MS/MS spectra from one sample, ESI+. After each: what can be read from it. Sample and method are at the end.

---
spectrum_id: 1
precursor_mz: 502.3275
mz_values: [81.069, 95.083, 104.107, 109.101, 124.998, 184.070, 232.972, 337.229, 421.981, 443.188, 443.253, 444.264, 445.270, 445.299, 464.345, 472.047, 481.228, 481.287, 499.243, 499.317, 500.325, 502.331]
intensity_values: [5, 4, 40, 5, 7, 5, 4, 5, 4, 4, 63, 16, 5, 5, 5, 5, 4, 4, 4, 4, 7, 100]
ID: Probably LPC O-16:1, C24H50NO6P, as [M+Na]+. Confidence 0.74. Retention 8.1 min.
Fragment ions: 443.253: C21H41NaO6P+ | 109.101: C8H13+ | 104.107: C5H14NO+ | 81.069: C6H9+

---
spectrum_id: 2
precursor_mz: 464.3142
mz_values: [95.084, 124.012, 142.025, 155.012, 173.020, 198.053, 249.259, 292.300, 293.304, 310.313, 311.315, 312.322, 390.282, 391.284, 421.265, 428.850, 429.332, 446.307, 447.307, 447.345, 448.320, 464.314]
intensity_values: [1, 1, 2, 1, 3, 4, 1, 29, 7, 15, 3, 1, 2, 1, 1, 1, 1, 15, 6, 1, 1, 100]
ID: Composition C23H47NO6P+; not identified further. This scan alone may not settle the call. Retention 8.2 min.

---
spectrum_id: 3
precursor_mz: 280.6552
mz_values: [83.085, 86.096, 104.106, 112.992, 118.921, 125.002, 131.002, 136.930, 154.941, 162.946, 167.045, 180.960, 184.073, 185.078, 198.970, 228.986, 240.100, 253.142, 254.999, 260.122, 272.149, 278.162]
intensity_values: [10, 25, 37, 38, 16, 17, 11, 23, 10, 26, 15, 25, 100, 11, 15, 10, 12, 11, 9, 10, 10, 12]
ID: Likely inorganic or metal-containing ion. Confidence 0.80. Retention 8.1 min.

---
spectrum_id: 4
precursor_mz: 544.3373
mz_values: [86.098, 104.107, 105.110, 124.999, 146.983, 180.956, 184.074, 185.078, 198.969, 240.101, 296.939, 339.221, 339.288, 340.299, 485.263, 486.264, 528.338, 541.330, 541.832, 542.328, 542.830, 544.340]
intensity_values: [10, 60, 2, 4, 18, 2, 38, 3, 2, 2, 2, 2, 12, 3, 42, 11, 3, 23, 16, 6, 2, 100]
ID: C26H52NNaO7P+; most likely C26H52NO7P as [M+Na]+. No structure assigned. Likely class: Glycerophospholipids. Confidence 0.94. Retention 8.0 min.
Fragment ions: 544.340: C26H52NNaO7P+ precursor | 339.288: C19H40NaO3+ | 146.983: C2H5NaO4P+ | 104.107: C5H14NO+

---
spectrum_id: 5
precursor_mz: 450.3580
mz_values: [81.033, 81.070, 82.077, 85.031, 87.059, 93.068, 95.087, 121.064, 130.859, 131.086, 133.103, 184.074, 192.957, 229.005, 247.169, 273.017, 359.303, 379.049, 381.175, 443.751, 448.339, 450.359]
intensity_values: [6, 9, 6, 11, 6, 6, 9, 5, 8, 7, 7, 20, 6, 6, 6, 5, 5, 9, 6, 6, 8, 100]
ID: By mass alone: 131.086 C10H11+, 81.070 C6H9+, 81.033 C5H5O+. Retention 8.2 min.

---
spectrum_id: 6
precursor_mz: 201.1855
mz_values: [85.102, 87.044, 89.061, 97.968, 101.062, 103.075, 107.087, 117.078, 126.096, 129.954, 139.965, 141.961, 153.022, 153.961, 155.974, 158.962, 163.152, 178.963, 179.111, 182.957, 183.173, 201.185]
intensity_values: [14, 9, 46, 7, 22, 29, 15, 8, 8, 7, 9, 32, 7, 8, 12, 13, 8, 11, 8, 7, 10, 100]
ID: Best ion formula, uncertain: C12H25O2+. This scan alone may not settle the call. Retention 8.4 min.

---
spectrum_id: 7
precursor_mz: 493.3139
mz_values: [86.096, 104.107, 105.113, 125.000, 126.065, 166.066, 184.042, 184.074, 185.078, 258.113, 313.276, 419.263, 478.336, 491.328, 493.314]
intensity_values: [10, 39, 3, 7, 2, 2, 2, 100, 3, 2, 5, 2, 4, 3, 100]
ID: By mass alone: 104.107 C5H14NO+, 86.096 C5H12N+. Often a marker: 104.107 (choline); isomers are possible. Retention 8.1 min.

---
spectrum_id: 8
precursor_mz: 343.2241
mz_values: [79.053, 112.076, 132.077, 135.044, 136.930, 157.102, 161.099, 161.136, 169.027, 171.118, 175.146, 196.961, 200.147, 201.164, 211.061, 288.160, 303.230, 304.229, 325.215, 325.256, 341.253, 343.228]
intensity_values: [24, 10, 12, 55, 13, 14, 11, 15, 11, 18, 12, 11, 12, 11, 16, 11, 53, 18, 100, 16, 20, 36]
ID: Composition C20H32NaO3+; not identified further. This scan alone may not settle the call. Confidence 0.95. Retention 8.3 min.
Fragment ions: 343.228: C20H32NaO3+ precursor | 325.215: C20H30NaO2+ | 201.164: C15H21+ | 171.118: C13H15+ | 157.102: C12H13+ | 135.044: C8H7O2+

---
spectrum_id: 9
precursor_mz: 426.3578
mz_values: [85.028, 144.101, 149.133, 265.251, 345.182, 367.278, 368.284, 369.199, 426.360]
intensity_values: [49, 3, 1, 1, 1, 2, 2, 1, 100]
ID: Composition C25H48NO4+; not identified further. Likely class: Fatty Acyls. This scan alone may not settle the call. Confidence 0.98. Retention 8.3 min.
Fragment ions: 426.360: C25H48NO4+ precursor | 85.028: C4H5O2+

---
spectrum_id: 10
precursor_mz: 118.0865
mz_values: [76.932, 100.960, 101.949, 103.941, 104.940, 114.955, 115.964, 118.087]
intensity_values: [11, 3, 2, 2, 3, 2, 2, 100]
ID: Best ion formula, uncertain: C5H12NO2+. Retention 8.2 min.

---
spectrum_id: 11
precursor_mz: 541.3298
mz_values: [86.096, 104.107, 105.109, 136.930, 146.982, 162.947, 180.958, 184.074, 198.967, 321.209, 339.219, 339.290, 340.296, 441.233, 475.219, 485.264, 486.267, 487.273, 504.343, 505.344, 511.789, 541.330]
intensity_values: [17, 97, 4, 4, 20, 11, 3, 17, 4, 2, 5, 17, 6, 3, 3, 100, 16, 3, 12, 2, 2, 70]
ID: By mass alone: 104.107 C5H14NO+, 86.096 C5H12N+. Often a marker: 104.107 (choline); isomers are possible. Retention 8.1 min.

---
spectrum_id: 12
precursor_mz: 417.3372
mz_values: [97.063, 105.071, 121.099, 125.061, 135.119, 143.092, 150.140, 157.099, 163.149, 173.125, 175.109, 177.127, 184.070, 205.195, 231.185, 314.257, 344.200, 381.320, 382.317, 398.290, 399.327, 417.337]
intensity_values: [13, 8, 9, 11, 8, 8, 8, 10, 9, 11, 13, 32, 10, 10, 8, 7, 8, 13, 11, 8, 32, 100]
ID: C27H45O3+; most likely C27H44O3 as [M+H]+. No structure assigned. Retention 8.1 min.

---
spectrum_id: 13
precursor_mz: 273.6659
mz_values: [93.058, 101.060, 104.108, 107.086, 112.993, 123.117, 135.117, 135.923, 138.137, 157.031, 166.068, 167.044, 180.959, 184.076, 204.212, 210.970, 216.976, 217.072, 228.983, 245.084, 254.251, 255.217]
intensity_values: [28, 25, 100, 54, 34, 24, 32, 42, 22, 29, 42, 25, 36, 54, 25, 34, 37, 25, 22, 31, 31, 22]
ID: Likely inorganic or metal-containing ion. This scan alone may not settle the call. Confidence 0.78. Retention 8.3 min.

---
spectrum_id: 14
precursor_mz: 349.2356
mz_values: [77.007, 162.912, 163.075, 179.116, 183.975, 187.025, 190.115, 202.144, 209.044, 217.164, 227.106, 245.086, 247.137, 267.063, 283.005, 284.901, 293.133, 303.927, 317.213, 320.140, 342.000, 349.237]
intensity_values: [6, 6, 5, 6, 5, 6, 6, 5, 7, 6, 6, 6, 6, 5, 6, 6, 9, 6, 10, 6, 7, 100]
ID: Best ion formula, uncertain: C19H34NaO4+. This ion alone may not settle the call. Retention 8.3 min.

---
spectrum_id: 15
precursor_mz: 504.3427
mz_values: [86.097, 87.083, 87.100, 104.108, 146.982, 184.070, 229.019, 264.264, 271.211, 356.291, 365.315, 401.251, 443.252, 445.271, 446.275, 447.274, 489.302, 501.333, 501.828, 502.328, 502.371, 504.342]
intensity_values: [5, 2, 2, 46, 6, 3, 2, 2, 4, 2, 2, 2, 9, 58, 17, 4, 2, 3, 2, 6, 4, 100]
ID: Tentatively the lipid LPC O-16:0 (C24H52NO6P, [M+Na]+). Confidence 0.60. Retention 8.0 min.
Fragment ions: 504.342: C24H52NNaO6P+ precursor | 445.271: C21H43NaO6P+ | 146.982: C2H5NaO4P+ | 104.108: C5H14NO+ | 86.097: C5H12N+

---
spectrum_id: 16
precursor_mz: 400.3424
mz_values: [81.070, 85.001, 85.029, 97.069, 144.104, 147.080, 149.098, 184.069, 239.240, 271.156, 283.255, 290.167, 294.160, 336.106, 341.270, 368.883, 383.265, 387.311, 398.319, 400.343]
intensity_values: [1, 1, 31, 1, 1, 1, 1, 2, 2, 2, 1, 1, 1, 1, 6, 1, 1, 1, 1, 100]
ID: Composition C23H46NO4+; not identified further. Likely class: Fatty Acyls. This scan alone may not settle the call. Confidence 0.98. Retention 8.1 min.
Fragment ions: 400.343: C23H46NO4+ precursor | 85.029: C4H5O2+

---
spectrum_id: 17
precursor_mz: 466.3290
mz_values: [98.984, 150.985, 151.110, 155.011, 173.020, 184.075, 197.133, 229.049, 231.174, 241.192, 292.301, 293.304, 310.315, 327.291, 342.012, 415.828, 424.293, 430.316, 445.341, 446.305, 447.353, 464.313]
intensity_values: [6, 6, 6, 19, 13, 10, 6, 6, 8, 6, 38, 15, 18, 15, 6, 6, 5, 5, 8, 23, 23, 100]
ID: Composition C23H49NO6P+; not identified further. This scan alone may not settle the call. Retention 8.2 min.

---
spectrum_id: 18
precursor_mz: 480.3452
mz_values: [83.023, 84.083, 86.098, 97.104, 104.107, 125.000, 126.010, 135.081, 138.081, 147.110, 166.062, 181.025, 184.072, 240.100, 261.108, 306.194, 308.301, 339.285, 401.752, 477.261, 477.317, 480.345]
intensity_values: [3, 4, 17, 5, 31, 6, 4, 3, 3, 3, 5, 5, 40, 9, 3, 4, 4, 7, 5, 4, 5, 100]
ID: Composition C24H51NO6P+; not identified further. Retention 8.2 min.

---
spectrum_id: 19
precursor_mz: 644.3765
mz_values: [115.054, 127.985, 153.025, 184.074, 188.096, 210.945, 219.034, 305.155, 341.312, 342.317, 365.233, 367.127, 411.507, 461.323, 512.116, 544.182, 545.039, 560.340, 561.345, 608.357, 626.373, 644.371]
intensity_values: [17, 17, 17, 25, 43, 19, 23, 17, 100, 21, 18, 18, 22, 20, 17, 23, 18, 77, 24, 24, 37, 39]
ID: Best ion formula, uncertain: C29H59NO12P+. This scan alone may not settle the call. Retention 8.4 min.

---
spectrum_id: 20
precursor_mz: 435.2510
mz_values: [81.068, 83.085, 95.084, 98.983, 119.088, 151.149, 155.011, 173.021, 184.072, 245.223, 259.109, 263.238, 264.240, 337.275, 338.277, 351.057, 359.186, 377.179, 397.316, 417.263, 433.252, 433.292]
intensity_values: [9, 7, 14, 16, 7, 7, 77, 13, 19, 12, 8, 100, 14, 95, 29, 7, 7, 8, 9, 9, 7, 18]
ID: Composition C21H40O7P+; not identified further. This scan alone may not settle the call. Retention 8.3 min.

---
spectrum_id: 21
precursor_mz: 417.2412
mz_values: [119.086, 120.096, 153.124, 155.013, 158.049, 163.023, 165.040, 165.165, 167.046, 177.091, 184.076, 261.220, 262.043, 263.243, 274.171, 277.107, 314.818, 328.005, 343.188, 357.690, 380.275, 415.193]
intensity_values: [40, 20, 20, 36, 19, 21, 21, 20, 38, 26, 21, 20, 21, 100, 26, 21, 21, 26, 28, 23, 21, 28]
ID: Best ion formula, uncertain: C21H38O6P+. This scan alone may not settle the call. Retention 8.2 min.

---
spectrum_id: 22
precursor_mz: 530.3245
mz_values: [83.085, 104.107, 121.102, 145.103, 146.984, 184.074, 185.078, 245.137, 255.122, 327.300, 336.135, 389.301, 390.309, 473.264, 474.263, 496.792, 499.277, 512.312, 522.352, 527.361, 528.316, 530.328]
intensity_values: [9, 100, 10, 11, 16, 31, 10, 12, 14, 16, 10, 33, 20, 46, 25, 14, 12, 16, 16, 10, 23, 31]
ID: Best ion formula, uncertain: C27H49NO7P+. Retention 8.1 min.

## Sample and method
Species: Homo sapiens
MS platform: maXis 4G
Preparation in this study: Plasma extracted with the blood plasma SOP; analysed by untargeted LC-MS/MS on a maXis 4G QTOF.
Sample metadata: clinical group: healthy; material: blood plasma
Dataset: Nobel twin study blood plasma
Tags: blood, serum, twins, NAFLD, Cirrhosis
